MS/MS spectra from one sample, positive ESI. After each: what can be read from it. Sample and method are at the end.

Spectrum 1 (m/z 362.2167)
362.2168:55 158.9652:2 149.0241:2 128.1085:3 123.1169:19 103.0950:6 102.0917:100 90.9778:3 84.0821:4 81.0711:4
By mass alone: 123.1169 C9H15+, 102.0917 C5H12NO+. Candidate ion formulas, none certain: C17H32NO7+ (score 0.67, explains 57%). Retention 0.7 min.

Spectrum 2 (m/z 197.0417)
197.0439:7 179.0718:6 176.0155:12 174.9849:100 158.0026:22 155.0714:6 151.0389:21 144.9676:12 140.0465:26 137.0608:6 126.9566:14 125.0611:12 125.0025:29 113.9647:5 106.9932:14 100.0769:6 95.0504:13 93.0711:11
Best ion formula, uncertain: C7H10NaO5+. Another ion of the same compound would help confirm this. Some main peaks are unassigned, so the spectrum may be mixed. Retention 0.8 min.

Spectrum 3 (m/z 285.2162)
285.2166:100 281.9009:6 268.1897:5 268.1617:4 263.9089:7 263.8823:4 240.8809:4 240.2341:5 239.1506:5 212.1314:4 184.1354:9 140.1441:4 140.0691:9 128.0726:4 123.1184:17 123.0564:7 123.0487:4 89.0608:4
Mass differences fit NH3 to 268.1897. By mass alone: 140.1441 C9H18N+, 89.0608 C4H9O2+. Retention 0.8 min.

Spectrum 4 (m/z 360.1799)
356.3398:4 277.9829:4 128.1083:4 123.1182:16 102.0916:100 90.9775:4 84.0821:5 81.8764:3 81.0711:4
By mass alone: 102.0916 C5H12NO+. Candidate ion formulas, none certain: C20H26NO5+ (score 0.12, explains 36%). Retention 0.8 min.

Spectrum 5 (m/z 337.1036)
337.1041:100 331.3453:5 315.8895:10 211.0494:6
Composition C18H18NaO5+; not identified further. Another ion of the same compound would help confirm this. Retention 0.9 min.

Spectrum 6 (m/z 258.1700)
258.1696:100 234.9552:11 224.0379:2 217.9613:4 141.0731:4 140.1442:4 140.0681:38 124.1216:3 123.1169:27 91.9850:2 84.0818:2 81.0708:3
Best ion formula, uncertain: C13H24NO4+. Another ion of the same compound would help confirm this. Retention 0.9 min.

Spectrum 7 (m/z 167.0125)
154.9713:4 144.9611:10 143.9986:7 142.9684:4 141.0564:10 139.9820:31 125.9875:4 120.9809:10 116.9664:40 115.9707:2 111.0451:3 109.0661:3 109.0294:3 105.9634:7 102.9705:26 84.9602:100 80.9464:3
Likely inorganic or metal-containing ion. Estimated probability 0.80. Retention 1.3 min.

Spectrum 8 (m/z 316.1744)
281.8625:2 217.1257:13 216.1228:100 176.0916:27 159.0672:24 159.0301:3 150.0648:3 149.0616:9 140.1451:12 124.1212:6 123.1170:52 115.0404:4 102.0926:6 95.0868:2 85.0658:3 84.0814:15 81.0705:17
Candidate ion formulas, none certain: C15H26NO6+ (score 0.67, explains 52%). Assuming C15H26NO6+: assigned ions: 216.1228 C10H18NO4+, 176.0916 C7H14NO4+, 123.1170 C9H15+, 102.0926 C5H12NO+, 84.0814 C5H10N+, 81.0705 C6H9+. Retention 1.5 min.

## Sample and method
Source given for the study: environmental samples
Instrument: Q Exactive
Sample metadata: extract: 50% ethanol swab; material: surface swab; setting: roommates apartment
Study: MS Human Habitat Group 4
MassIVE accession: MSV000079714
